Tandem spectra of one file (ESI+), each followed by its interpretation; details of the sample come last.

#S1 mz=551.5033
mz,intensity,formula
551.504,100,C35H67O4+ precursor
57.071,88,C4H9+
71.086,55,C5H11+
95.086,43,C7H11+
81.070,35,C6H9+
85.102,29,C6H13+
67.055,25,C5H7+
83.086,25,C6H11+
97.101,14,C7H13+
109.101,14,C8H13+
55.055,13,C4H7+
327.076,12,
69.070,11,C5H9+
239.237,9,C16H31O+
548.642,8,
175.195,7,
254.273,6,
53.994,6,
307.369,6,
89.083,6,
51.045,6,
93.964,6,
Result: Ion formula probably C35H67O4+. Retention 10 s.

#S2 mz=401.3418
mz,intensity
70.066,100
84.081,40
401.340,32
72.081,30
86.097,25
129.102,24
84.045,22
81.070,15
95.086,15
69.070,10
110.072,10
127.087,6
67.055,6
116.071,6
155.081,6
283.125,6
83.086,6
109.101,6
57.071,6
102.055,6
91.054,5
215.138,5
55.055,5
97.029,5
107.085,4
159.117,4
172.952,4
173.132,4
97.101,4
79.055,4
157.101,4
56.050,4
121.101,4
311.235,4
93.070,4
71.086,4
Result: Fragments with one fitting formula: 116.071 C5H10NO2+, 109.101 C8H13+, 102.055 C4H8NO2+, 95.086 C7H11+, 91.054 C7H7+, 86.097 C5H12N+, 84.081 C5H10N+, 84.045 C4H6NO+, 83.086 C6H11+, 81.070 C6H9+, 72.081 C4H10N+, 70.066 C4H8N+, 69.070 C5H9+, 67.055 C5H7+, 57.071 C4H9+. Commonly read as 86.097 (leucine or isoleucine immonium), 84.081 (lysine or pipecolate immonium), 84.045 (glutamate or glutamine fragment), though other structures fit. Retention 59 s.

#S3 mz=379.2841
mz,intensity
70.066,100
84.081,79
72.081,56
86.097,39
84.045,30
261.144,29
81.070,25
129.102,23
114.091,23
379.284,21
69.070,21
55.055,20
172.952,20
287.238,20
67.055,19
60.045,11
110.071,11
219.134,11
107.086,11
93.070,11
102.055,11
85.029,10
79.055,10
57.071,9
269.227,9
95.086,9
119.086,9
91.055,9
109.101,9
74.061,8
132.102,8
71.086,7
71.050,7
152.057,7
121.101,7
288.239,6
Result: Fragments with one fitting formula: 121.101 C9H13+, 119.086 C9H11+, 110.071 C5H8N3+, 109.101 C8H13+, 107.086 C8H11+, 102.055 C4H8NO2+, 95.086 C7H11+, 93.070 C7H9+, 91.055 C7H7+, 86.097 C5H12N+, 85.029 C4H5O2+, 84.081 C5H10N+, 84.045 C4H6NO+, 81.070 C6H9+, 79.055 C6H7+, 74.061 C3H8NO+, 72.081 C4H10N+, 71.086 C5H11+, 71.050 C4H7O+, 70.066 C4H8N+, 69.070 C5H9+, 67.055 C5H7+, 60.045 C2H6NO+, 57.071 C4H9+, 55.055 C4H7+. Commonly read as 86.097 (leucine or isoleucine immonium), 84.081 (lysine or pipecolate immonium), 84.045 (glutamate or glutamine fragment), though other structures fit. Retention 74 s.

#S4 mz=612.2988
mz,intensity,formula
70.066,100,C4H8N+
612.297,31,C26H42N7O10+ precursor
127.086,16,C6H11N2O+
155.081,14,C7H11N2O2+
355.073,9,
260.123,8,
136.062,8,C5H6N5+
171.113,5,C8H15N2O2+
112.051,4,C4H6N3O+
231.042,4,
238.117,3,
335.172,3,
152.056,3,
181.097,3,
71.069,2,
337.114,2,
403.113,2,
406.722,2,
84.045,2,
199.107,2,
496.869,2,
Result: C26H42N7O10+; most likely C26H41N7O10 as [M+H]+. No structure assigned. Likely class: Polypeptides. (p = 0.80). Retention 93 s.

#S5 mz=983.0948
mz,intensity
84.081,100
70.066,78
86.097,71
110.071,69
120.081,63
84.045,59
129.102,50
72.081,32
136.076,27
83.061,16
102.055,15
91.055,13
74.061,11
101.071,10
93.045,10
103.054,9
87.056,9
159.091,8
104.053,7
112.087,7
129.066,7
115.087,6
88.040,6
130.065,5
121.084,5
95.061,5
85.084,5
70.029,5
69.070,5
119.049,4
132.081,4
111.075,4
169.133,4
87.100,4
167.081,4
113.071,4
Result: Fragments with one fitting formula: 159.091 C10H11N2+, 130.065 C9H8N+, 129.066 C5H9N2O2+, 120.081 C8H10N+, 115.087 C5H11N2O+, 103.054 C8H7+, 102.055 C4H8NO2+, 101.071 C4H9N2O+, 93.045 C5H5N2+, 91.055 C7H7+, 88.040 C3H6NO2+, 87.056 C3H7N2O+, 86.097 C5H12N+, 84.081 C5H10N+, 84.045 C4H6NO+, 83.061 C4H7N2+, 74.061 C3H8NO+, 72.081 C4H10N+, 70.066 C4H8N+. Commonly read as 120.081 (phenylalanine immonium), 86.097 (leucine or isoleucine immonium), 84.081 (lysine or pipecolate immonium), though other structures fit. Retention 145 s.

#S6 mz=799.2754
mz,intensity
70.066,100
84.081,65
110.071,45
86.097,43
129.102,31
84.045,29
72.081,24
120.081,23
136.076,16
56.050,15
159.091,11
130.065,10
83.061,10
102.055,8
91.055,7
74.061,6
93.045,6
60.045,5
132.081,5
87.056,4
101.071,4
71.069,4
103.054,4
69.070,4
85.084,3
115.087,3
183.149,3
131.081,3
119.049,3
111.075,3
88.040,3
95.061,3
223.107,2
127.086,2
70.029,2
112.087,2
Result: Fragments with one fitting formula: 159.091 C10H11N2+, 132.081 C9H10N+, 130.065 C9H8N+, 120.081 C8H10N+, 102.055 C4H8NO2+, 93.045 C5H5N2+, 91.055 C7H7+, 86.097 C5H12N+, 84.081 C5H10N+, 84.045 C4H6NO+, 83.061 C4H7N2+, 74.061 C3H8NO+, 72.081 C4H10N+, 70.066 C4H8N+, 60.045 C2H6NO+, 56.050 C3H6N+. Commonly read as 120.081 (phenylalanine immonium), 86.097 (leucine or isoleucine immonium), 84.081 (lysine or pipecolate immonium), though other structures fit. Retention 147 s.

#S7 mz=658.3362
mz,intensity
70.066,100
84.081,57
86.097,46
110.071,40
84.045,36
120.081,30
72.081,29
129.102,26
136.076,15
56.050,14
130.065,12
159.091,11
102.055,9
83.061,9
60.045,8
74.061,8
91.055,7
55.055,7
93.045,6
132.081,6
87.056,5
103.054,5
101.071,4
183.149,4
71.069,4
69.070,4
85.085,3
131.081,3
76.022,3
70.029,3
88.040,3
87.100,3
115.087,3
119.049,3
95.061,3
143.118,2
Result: Fragments with one fitting formula: 159.091 C10H11N2+, 132.081 C9H10N+, 130.065 C9H8N+, 120.081 C8H10N+, 103.054 C8H7+, 102.055 C4H8NO2+, 93.045 C5H5N2+, 91.055 C7H7+, 87.056 C3H7N2O+, 86.097 C5H12N+, 84.081 C5H10N+, 84.045 C4H6NO+, 83.061 C4H7N2+, 74.061 C3H8NO+, 72.081 C4H10N+, 70.066 C4H8N+, 60.045 C2H6NO+, 56.050 C3H6N+, 55.055 C4H7+. Commonly read as 120.081 (phenylalanine immonium), 86.097 (leucine or isoleucine immonium), 84.081 (lysine or pipecolate immonium), though other structures fit. Retention 147 s.

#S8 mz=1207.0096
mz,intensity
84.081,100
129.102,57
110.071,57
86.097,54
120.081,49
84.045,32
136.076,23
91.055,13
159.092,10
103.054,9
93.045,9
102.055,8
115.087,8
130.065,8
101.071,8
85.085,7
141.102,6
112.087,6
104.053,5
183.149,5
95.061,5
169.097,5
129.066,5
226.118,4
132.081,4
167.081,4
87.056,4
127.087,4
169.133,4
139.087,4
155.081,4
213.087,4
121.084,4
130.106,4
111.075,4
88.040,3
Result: Fragments with one fitting formula: 159.092 C10H11N2+, 130.065 C9H8N+, 120.081 C8H10N+, 115.087 C5H11N2O+, 103.054 C8H7+, 102.055 C4H8NO2+, 101.071 C4H9N2O+, 93.045 C5H5N2+, 91.055 C7H7+, 86.097 C5H12N+, 84.081 C5H10N+, 84.045 C4H6NO+. Commonly read as 120.081 (phenylalanine immonium), 86.097 (leucine or isoleucine immonium), 84.081 (lysine or pipecolate immonium), though other structures fit. Retention 148 s.

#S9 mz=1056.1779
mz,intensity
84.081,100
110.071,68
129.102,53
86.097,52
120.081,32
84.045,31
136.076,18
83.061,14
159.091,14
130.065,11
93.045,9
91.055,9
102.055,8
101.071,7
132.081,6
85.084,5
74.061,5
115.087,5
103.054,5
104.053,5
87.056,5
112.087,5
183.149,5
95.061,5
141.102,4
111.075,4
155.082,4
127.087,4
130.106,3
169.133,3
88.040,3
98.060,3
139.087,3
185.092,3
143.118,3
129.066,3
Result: Fragments with one fitting formula: 159.091 C10H11N2+, 132.081 C9H10N+, 130.065 C9H8N+, 120.081 C8H10N+, 115.087 C5H11N2O+, 103.054 C8H7+, 102.055 C4H8NO2+, 101.071 C4H9N2O+, 93.045 C5H5N2+, 91.055 C7H7+, 87.056 C3H7N2O+, 86.097 C5H12N+, 84.081 C5H10N+, 84.045 C4H6NO+, 83.061 C4H7N2+, 74.061 C3H8NO+. Commonly read as 120.081 (phenylalanine immonium), 86.097 (leucine or isoleucine immonium), 84.081 (lysine or pipecolate immonium), though other structures fit. Retention 148 s.

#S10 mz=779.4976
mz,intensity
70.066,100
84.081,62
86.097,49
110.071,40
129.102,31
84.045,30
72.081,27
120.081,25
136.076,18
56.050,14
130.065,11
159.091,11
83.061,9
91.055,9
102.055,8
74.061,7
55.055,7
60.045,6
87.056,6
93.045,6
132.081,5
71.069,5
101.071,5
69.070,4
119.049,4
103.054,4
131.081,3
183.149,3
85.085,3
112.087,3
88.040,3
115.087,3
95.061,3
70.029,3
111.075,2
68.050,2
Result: Fragments with one fitting formula: 159.091 C10H11N2+, 132.081 C9H10N+, 130.065 C9H8N+, 120.081 C8H10N+, 102.055 C4H8NO2+, 93.045 C5H5N2+, 91.055 C7H7+, 87.056 C3H7N2O+, 86.097 C5H12N+, 84.081 C5H10N+, 84.045 C4H6NO+, 83.061 C4H7N2+, 74.061 C3H8NO+, 72.081 C4H10N+, 70.066 C4H8N+, 60.045 C2H6NO+, 56.050 C3H6N+, 55.055 C4H7+. Commonly read as 120.081 (phenylalanine immonium), 86.097 (leucine or isoleucine immonium), 84.081 (lysine or pipecolate immonium), though other structures fit. Retention 149 s.

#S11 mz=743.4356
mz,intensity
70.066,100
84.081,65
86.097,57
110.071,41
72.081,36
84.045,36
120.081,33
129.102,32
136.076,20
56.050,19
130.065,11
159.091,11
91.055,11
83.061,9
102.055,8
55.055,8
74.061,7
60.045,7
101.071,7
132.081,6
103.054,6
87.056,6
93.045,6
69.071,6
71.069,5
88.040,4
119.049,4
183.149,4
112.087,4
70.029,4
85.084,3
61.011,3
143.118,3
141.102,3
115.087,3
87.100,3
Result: Fragments with one fitting formula: 159.091 C10H11N2+, 132.081 C9H10N+, 130.065 C9H8N+, 120.081 C8H10N+, 103.054 C8H7+, 102.055 C4H8NO2+, 101.071 C4H9N2O+, 93.045 C5H5N2+, 91.055 C7H7+, 87.056 C3H7N2O+, 86.097 C5H12N+, 84.081 C5H10N+, 84.045 C4H6NO+, 83.061 C4H7N2+, 74.061 C3H8NO+, 72.081 C4H10N+, 70.066 C4H8N+, 69.071 C5H9+, 60.045 C2H6NO+, 56.050 C3H6N+, 55.055 C4H7+. Commonly read as 120.081 (phenylalanine immonium), 86.097 (leucine or isoleucine immonium), 84.081 (lysine or pipecolate immonium), though other structures fit. Retention 149 s.

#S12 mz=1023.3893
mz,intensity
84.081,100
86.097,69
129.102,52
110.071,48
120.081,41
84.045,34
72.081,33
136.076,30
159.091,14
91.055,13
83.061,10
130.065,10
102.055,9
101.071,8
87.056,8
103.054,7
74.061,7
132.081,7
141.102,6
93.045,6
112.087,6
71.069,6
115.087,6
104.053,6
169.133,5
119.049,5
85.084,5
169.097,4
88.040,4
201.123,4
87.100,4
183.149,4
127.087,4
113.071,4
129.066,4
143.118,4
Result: Fragments with one fitting formula: 159.091 C10H11N2+, 132.081 C9H10N+, 130.065 C9H8N+, 120.081 C8H10N+, 115.087 C5H11N2O+, 103.054 C8H7+, 102.055 C4H8NO2+, 101.071 C4H9N2O+, 93.045 C5H5N2+, 91.055 C7H7+, 87.056 C3H7N2O+, 86.097 C5H12N+, 84.081 C5H10N+, 84.045 C4H6NO+, 83.061 C4H7N2+, 74.061 C3H8NO+, 72.081 C4H10N+. Commonly read as 120.081 (phenylalanine immonium), 86.097 (leucine or isoleucine immonium), 84.081 (lysine or pipecolate immonium), though other structures fit. Retention 149 s.

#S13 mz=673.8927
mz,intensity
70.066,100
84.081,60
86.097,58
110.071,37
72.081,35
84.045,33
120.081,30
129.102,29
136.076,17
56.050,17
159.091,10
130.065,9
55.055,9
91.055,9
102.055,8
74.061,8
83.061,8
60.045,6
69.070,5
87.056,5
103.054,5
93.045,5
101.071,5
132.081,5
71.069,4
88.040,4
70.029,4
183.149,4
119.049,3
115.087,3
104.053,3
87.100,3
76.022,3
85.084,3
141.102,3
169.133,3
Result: Fragments with one fitting formula: 159.091 C10H11N2+, 130.065 C9H8N+, 120.081 C8H10N+, 103.054 C8H7+, 102.055 C4H8NO2+, 93.045 C5H5N2+, 91.055 C7H7+, 87.056 C3H7N2O+, 86.097 C5H12N+, 84.081 C5H10N+, 84.045 C4H6NO+, 83.061 C4H7N2+, 74.061 C3H8NO+, 72.081 C4H10N+, 70.066 C4H8N+, 69.070 C5H9+, 60.045 C2H6NO+, 56.050 C3H6N+, 55.055 C4H7+. Commonly read as 120.081 (phenylalanine immonium), 86.097 (leucine or isoleucine immonium), 84.081 (lysine or pipecolate immonium), though other structures fit. Retention 150 s.

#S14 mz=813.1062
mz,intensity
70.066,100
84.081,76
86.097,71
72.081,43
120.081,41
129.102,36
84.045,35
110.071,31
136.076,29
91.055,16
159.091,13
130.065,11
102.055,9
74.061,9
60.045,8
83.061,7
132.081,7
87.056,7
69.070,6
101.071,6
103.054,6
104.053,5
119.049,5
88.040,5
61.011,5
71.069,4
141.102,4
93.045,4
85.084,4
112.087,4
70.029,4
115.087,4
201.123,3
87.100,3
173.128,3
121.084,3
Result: Fragments with one fitting formula: 159.091 C10H11N2+, 132.081 C9H10N+, 130.065 C9H8N+, 120.081 C8H10N+, 103.054 C8H7+, 102.055 C4H8NO2+, 101.071 C4H9N2O+, 91.055 C7H7+, 88.040 C3H6NO2+, 87.056 C3H7N2O+, 86.097 C5H12N+, 84.081 C5H10N+, 84.045 C4H6NO+, 83.061 C4H7N2+, 74.061 C3H8NO+, 72.081 C4H10N+, 70.066 C4H8N+, 69.070 C5H9+, 60.045 C2H6NO+. Commonly read as 120.081 (phenylalanine immonium), 91.055 (benzyl or tropylium), 86.097 (leucine or isoleucine immonium), though other structures fit. Retention 151 s.

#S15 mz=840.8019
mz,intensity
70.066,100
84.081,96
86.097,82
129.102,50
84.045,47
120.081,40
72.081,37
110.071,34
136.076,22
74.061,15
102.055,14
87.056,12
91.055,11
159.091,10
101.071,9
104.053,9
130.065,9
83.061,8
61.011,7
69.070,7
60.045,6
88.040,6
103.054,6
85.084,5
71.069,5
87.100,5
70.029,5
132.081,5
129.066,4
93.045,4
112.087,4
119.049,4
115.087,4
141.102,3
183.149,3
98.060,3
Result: Fragments with one fitting formula: 159.091 C10H11N2+, 130.065 C9H8N+, 120.081 C8H10N+, 103.054 C8H7+, 102.055 C4H8NO2+, 101.071 C4H9N2O+, 91.055 C7H7+, 88.040 C3H6NO2+, 87.056 C3H7N2O+, 86.097 C5H12N+, 84.081 C5H10N+, 84.045 C4H6NO+, 83.061 C4H7N2+, 74.061 C3H8NO+, 72.081 C4H10N+, 70.066 C4H8N+, 69.070 C5H9+, 60.045 C2H6NO+. Commonly read as 120.081 (phenylalanine immonium), 86.097 (leucine or isoleucine immonium), 84.081 (lysine or pipecolate immonium), though other structures fit. Retention 151 s.

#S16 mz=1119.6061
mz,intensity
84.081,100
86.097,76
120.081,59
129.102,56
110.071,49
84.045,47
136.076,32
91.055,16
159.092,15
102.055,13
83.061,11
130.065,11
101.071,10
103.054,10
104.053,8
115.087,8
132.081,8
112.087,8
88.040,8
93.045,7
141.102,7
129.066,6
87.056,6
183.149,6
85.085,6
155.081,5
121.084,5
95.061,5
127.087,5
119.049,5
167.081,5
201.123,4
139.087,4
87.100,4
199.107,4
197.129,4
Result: Fragments with one fitting formula: 159.092 C10H11N2+, 132.081 C9H10N+, 130.065 C9H8N+, 129.066 C5H9N2O2+, 120.081 C8H10N+, 115.087 C5H11N2O+, 103.054 C8H7+, 102.055 C4H8NO2+, 101.071 C4H9N2O+, 93.045 C5H5N2+, 91.055 C7H7+, 88.040 C3H6NO2+, 87.056 C3H7N2O+, 86.097 C5H12N+, 84.081 C5H10N+, 84.045 C4H6NO+, 83.061 C4H7N2+. Commonly read as 120.081 (phenylalanine immonium), 91.055 (benzyl or tropylium), 86.097 (leucine or isoleucine immonium), though other structures fit. Retention 151 s.

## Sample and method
Organism or sample type: Mus musculus
Mass spectrometer: Q Exactive Plus
Sample: health: acute Chagas disease; strain: C3H/HeJ; treatment: infected, vehicle (water); time: 17 days after infection; method: C8 column, positive mode, Q Exactive Plus; material: liver
Data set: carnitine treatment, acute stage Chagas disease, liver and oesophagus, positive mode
